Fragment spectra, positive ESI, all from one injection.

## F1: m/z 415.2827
415.2826 100 C24H40NaO4+ (precursor)
255.2110 16 C19H27+ (loss of C5H13NaO4)
397.3105 14
147.1173 13 C11H15+
107.0861 11 C8H11+
119.0860 10 C9H11+
159.1175 9 C12H15+
213.1640 8 C16H21+
97.1016 8 C7H13+
145.1016 7 C11H13+
133.1015 7 C10H13+
135.1170 7 C10H15+
273.2224 7 C19H29O+ (loss of C5H11NaO3)
95.0861 6 C7H11+
109.1017 6 C8H13+
161.1327 5 C12H17+
81.0707 5 C6H9+
121.1017 5 C9H13+
187.1483 4 C14H19+
143.1067 4 C8H15O2+
173.1324 4 C13H17+
263.2014 4 C17H27O2+ (loss of C7H13NaO2)
289.2165 3
357.2789 3
253.1978 2
303.2348 2 C20H31O2+ (loss of C4H9NaO2)
241.1952 2 C18H25+ (loss of C6H15NaO4)
277.2174 2 C18H29O2+ (loss of C6H11NaO2)
149.1324 2 C11H17+
89.0603 2
125.0966 2 C8H13O+
254.2020 2
111.1171 1 C8H15+
79.0547 1 C6H7+
379.2995 1
105.0708 1 C8H9+
Result: [M+Na]+ of C24H40O4; a weak lead is ChenoDeoxyCholic acid, CC(CCC(=O)O)C1CCC2C3C(O)CC4CC(O)CCC4(C)C3CCC12C or something close to it. It comes off at 16.3 min.
Structure candidates for C24H40O4 [M+Na]+, most likely first: ChenoDeoxyCholic acid, CC(CCC(=O)O)C1CCC2C3C(O)CC4CC(O)CCC4(C)C3CCC12C 0.10; CC(CCC(=O)O)C1CCC2C3CCC4CC(O)CCC4(C)C3C(O)CC12C 0.07; Isodeoxycholic acid, CC(CCC(=O)O)C1CCC2C3C(O)CC4CCCCC4(C)C3CC(O)C12C 0.07; Avideoxycholic acid, CC(CCC(=O)O)C1C(O)CC2C3CCC4CC(O)CCC4(C)C3CCC21C 0.07; 1beta,3alpha-Dihydroxy-5beta-cholan-24-oic Acid, CC(CCC(=O)O)C1CCC2C3CCC4CC(O)CC(O)C4(C)C3CCC12C 0.06; other 0.63

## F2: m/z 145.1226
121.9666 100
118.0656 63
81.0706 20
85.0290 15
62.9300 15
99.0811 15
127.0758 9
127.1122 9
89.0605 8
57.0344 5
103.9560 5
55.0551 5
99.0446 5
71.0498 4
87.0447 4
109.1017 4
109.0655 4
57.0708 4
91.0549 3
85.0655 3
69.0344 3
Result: Ion C8H17O2+, likely [M+H]+ of C8H16O2; structure open. Some main peaks are unassigned, so the spectrum may be mixed. It comes off at 16.2 min.

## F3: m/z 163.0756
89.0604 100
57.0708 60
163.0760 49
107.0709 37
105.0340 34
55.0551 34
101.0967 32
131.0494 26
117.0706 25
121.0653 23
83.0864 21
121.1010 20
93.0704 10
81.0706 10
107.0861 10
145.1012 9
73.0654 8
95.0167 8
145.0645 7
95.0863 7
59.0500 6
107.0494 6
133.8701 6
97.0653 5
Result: Ion formula C10H11O2+; adduct and structure open. It comes off at 16.3 min.

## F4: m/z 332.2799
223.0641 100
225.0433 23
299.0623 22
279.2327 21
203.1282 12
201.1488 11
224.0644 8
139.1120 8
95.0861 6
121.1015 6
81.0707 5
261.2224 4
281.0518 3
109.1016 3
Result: Likely siloxane background ion. It comes off at 16.4 min.

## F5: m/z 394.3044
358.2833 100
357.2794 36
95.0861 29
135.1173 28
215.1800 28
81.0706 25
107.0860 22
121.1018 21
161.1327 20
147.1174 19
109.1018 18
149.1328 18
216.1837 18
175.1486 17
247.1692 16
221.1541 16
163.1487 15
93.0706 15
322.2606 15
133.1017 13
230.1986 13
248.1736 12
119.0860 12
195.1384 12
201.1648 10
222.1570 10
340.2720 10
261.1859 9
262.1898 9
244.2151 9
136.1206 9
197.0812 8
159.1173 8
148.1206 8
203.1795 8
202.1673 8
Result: Mass differences fit 2 H2O to 358.2833. Low-mass fragments fit 163.1487 C12H19+, 161.1327 C12H17+, 159.1173 C12H15+, 149.1328 C11H17+, 147.1174 C11H15+, 135.1173 C10H15+, 133.1017 C10H13+, 121.1018 C9H13+, 119.0860 C9H11+, 109.1018 C8H13+, 107.0860 C8H11+, 95.0861 C7H11+, 93.0706 C7H9+, 81.0706 C6H9+. It comes off at 16.3 min.

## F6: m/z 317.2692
97.1019 100 C7H13+
69.0708 78 C5H9+
83.0863 78 C6H11+
81.0707 74 C6H9+
95.0861 71 C7H11+
111.1170 48 C8H15+
109.1018 46 C8H13+
133.1015 45 C10H13+ (loss of C8H24O4)
245.2269 37 C18H29+ (loss of H8O4)
121.1016 31 C9H13+ (loss of C9H24O4)
161.1332 28 C12H17+ (loss of C6H20O4)
57.0708 28 C4H9+
135.1172 27 C10H15+ (loss of C8H22O4)
67.0551 26 C5H7+
71.0864 25 C5H11+
227.0410 24
107.0861 23 C8H11+
55.0552 23 C4H7+
123.1176 22 C9H15+ (loss of C9H22O4)
97.0655 22 C6H9O+
149.1329 21 C11H17+ (loss of C7H20O4)
93.0704 21 C7H9+
147.1170 21 C11H15+ (loss of C7H22O4)
119.0860 21 C9H11+ (loss of C9H26O4)
151.1129 20 C10H15O+ (loss of C8H22O3)
85.1021 20 C6H13+
105.0705 11 C8H9+
123.0810 10 C8H11O+ (loss of C10H26O3)
113.0965 10 C7H13O+
86.0969 9
85.0657 9 C5H9O+
163.1488 9 C12H19+ (loss of C6H18O4)
165.1280 8 C11H17O+ (loss of C7H20O3)
125.0970 8 C8H13O+ (loss of C10H24O3)
175.1484 8
179.1436 8
Result: [M+H]+ of C18H36O4; probably 9,10-Dihydroxystearic acid, CCCCCCCCC(O)C(O)CCCCCCCC(=O)O or a near isomer. It comes off at 16.3 min.

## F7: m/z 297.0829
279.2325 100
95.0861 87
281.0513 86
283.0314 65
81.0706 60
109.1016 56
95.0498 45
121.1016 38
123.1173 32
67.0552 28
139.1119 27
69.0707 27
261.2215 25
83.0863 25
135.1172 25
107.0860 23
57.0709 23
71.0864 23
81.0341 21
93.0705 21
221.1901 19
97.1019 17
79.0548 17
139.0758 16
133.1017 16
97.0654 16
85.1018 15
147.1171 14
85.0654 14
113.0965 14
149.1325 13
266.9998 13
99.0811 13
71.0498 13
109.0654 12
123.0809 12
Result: Low-mass fragments fit 97.0654 C6H9O+, 95.0861 C7H11+, 95.0498 C6H7O+, 93.0705 C7H9+, 85.1018 C6H13+, 85.0654 C5H9O+, 83.0863 C6H11+, 81.0706 C6H9+, 81.0341 C5H5O+, 79.0548 C6H7+, 71.0864 C5H11+, 71.0498 C4H7O+, 69.0707 C5H9+, 67.0552 C5H7+, 57.0709 C4H9+. It comes off at 16.3 min.

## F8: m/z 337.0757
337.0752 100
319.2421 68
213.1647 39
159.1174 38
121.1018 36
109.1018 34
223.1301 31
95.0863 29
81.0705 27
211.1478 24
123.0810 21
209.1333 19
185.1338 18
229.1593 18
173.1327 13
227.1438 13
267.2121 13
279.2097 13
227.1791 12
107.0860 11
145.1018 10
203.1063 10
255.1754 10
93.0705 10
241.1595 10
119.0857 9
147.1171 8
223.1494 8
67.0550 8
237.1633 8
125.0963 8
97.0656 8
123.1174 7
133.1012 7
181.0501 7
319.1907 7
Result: Low-mass fragments fit 159.1174 C12H15+, 147.1171 C11H15+, 145.1018 C11H13+, 133.1012 C10H13+, 123.1174 C9H15+, 123.0810 C8H11O+, 121.1018 C9H13+, 119.0857 C9H11+, 109.1018 C8H13+, 107.0860 C8H11+, 97.0656 C6H9O+, 95.0863 C7H11+, 93.0705 C7H9+, 81.0705 C6H9+, 67.0550 C5H7+. It comes off at 16.4 min.

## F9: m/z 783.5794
357.2787 100 C24H37O2+
355.2633 47 C24H35O2+
337.2530 15 C24H33O+
373.2738 14 C24H37O3+
339.2684 12 C24H35O+
215.1799 6 C16H23+
321.2583 5 C24H33+
221.1539 4 C14H21O2+
195.1384 4
275.2010 3
247.1697 3
243.2108 3
Result: [M+H]+ of C48H78O8; a weak lead is CC(CCC(=O)O)C1CCC2C3C(O)CC4CC(OC(=O)CCC(C)C5CCC6C7C(O)CC8CC(O)CCC8(C)C7CC(O)C56C)CCC4(C)C3CCC12C or something close to it. It comes off at 16.3 min.
Structure candidates for C48H78O8 [M+H]+, most likely first: CC(CCC(=O)O)C1CCC2C3C(O)CC4CC(OC(=O)CCC(C)C5CCC6C7C(O)CC8CC(O)CCC8(C)C7CC(O)C56C)CCC4(C)C3CCC12C 0.38; CC(CCC(=O)OC1CCC2(C)C(C1)CC(O)C1C2CC(O)C2(C)C(C(C)CCC(=O)O)CCC12)C1CCC2C3CCC4CC(O)CCC4(C)C3CC(O)C12C 0.10; CC(CCC(=O)OC1CCC2(C)C(C1)CC(O)C1C2CC(O)C2(C)C(C(C)CCC(=O)O)CCC12)C1CCC2C3C(O)CC4CC(O)CCC4(C)C3CCC12C 0.07; other 0.45

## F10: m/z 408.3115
355.2635 100 C24H35O2+ (loss of 2 H2O + NH3)
337.2531 51 C24H33O+ (loss of H9NO3)
373.2743 19 C24H37O3+ (loss of H2O + NH3)
319.2427 11 C24H31+ (loss of H11NO4)
213.1641 6 C16H21+ (loss of C8H21NO4)
356.2670 4
285.2213 4
159.1170 3
Result: [M+NH4]+ of C24H38O4; probably 7alpha-hydroxy-3-oxo-5beta-cholan-24-oate, CC(CCC(=O)O)C1CCC2C3C(O)CC4CC(=O)CCC4(C)C3CCC12C or a near isomer. It comes off at 16.4 min.
Structure candidates for C24H38O4 [M+NH4]+, most likely first: 12alpha-hydroxy-3-oxo-5beta-cholan-24-oate, CC(CCC(=O)O)C1CCC2C3CCC4CC(=O)CCC4(C)C3CC(O)C12C 0.28; 7alpha-hydroxy-3-oxo-5beta-cholan-24-oate, CC(CCC(=O)O)C1CCC2C3C(O)CC4CC(=O)CCC4(C)C3CCC12C 0.21; CC(CCC(=O)O)C1CCC2C3CC(=O)C4CC(O)CCC4(C)C3CCC12C 0.03; other 0.48

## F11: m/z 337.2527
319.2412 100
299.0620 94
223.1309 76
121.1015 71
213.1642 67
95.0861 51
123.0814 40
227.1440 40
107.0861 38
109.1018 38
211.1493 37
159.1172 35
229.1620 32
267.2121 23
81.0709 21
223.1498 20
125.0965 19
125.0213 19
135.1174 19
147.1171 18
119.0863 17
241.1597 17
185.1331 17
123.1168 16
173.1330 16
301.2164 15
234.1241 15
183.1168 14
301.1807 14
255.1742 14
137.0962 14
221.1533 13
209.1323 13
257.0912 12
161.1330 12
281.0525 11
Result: Low-mass fragments fit 173.1330 C13H17+, 161.1330 C12H17+, 159.1172 C12H15+, 147.1171 C11H15+, 135.1174 C10H15+, 123.1168 C9H15+, 123.0814 C8H11O+, 121.1015 C9H13+, 119.0863 C9H11+, 109.1018 C8H13+, 107.0861 C8H11+, 95.0861 C7H11+, 81.0709 C6H9+. It comes off at 16.4 min.

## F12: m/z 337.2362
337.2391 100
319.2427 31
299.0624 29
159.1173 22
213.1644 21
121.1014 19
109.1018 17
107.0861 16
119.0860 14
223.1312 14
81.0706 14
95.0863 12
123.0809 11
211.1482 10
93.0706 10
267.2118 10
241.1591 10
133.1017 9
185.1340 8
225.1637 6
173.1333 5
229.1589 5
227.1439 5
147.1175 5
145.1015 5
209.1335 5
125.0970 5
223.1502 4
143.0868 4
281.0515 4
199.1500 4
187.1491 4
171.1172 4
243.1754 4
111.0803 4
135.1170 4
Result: Low-mass fragments fit 159.1173 C12H15+, 147.1175 C11H15+, 145.1015 C11H13+, 135.1170 C10H15+, 133.1017 C10H13+, 125.0970 C8H13O+, 123.0809 C8H11O+, 121.1014 C9H13+, 119.0860 C9H11+, 109.1018 C8H13+, 107.0861 C8H11+, 95.0863 C7H11+, 93.0706 C7H9+, 81.0706 C6H9+. It comes off at 16.4 min.

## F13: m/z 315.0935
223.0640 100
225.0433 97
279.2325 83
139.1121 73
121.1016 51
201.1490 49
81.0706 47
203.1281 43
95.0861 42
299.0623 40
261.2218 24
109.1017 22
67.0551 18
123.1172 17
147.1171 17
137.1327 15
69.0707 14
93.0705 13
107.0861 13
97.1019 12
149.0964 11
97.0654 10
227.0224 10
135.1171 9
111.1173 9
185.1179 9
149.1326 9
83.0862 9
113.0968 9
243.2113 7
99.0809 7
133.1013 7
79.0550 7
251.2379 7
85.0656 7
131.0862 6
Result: Low-mass fragments fit 135.1171 C10H15+, 133.1013 C10H13+, 121.1016 C9H13+, 113.0968 C7H13O+, 111.1173 C8H15+, 109.1017 C8H13+, 107.0861 C8H11+, 99.0809 C6H11O+, 97.1019 C7H13+, 97.0654 C6H9O+, 95.0861 C7H11+, 93.0705 C7H9+, 85.0656 C5H9O+, 83.0862 C6H11+, 81.0706 C6H9+, 79.0550 C6H7+, 69.0707 C5H9+, 67.0551 C5H7+. It comes off at 16.4 min.

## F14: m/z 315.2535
225.0433 100
139.1121 62 C9H15O+ (loss of C9H20O3)
223.0642 57
81.0706 54 C6H9+
121.1016 52 C9H13+ (loss of C9H22O4)
95.0861 44 C7H11+
279.2325 30 C18H31O2+ (loss of 2 H2O)
299.0623 27
109.1017 23 C8H13+
201.1490 23 C11H21O3+ (loss of C7H14O)
67.0551 22 C5H7+
69.0707 21 C5H9+
93.0706 19 C7H9+
203.1284 18 C10H19O4+ (loss of C8H16)
97.1018 17 C7H13+
123.1174 15 C9H15+ (loss of C9H20O4)
107.0862 14 C8H11+
137.1330 13 C10H17+ (loss of C8H18O4)
261.2220 13 C18H29O+ (loss of 3 H2O)
227.0226 12
147.1170 10 C11H15+ (loss of C7H20O4)
149.0959 9 C10H13O+ (loss of C8H22O3)
83.0862 9 C6H11+
111.1173 9 C8H15+
97.0654 9 C6H9O+
135.1172 9 C10H15+ (loss of C8H20O4)
113.0968 8 C7H13O+
226.0446 8
99.0811 7 C6H11O+
224.0648 7
133.1013 7 C10H13+ (loss of C8H22O4)
85.0656 7 C5H9O+
149.1330 7 C11H17+ (loss of C7H18O4)
119.0861 6 C9H11+ (loss of C9H24O4)
243.2110 6 C18H27+ (loss of H8O4)
79.0550 6 C6H7+
Result: Ion formula C18H35O4+; adduct and structure open. It comes off at 16.3 min.

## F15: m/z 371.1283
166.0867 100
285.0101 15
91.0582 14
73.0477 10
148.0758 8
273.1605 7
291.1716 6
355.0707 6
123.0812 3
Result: Formula candidates: C16H23N2O6S+, score 0.13. It comes off at 16.3 min.

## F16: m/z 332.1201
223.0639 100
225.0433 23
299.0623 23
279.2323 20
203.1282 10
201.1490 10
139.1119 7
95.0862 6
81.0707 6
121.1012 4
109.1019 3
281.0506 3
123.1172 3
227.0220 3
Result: Likely siloxane background ion. It comes off at 16.4 min.

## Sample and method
Source: Mus musculus
Instrument: Q-Exactive
Study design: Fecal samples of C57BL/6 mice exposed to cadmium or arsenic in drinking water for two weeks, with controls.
Sample metadata: strain: C57BL/6; medium: drinking water; time: 2 weeks exposure; method: nanoLC Q-Exactive positive DDA; material: feces
Project: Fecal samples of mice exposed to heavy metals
